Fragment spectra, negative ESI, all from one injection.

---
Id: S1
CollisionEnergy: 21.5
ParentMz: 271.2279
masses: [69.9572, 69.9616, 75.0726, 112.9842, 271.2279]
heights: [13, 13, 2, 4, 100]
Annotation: Tentative composition C16H31O3-. tR 585 s.

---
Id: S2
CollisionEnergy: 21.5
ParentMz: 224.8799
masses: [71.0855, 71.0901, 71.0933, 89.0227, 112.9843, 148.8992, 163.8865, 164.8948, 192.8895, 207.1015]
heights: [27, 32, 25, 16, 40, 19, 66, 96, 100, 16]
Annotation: Likely inorganic or metal-containing ion. Confidence 0.80. The spectrum may be mixed. tR 585 s.

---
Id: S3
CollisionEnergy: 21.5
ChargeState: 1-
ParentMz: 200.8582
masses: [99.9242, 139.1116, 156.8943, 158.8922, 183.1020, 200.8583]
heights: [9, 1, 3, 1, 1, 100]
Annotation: Likely inorganic or metal-containing ion. Confidence 0.80. tR 586 s.

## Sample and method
Sample origin: Solanum lycopersicum
Acquired on: Thermo Q Exactive Plus Orbitrap
Extract: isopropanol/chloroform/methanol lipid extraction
Strain: Moneymaker
Treatment: control (no waterlogging)
Material: roots
Method: C30 reversed phase, negative mode
Study: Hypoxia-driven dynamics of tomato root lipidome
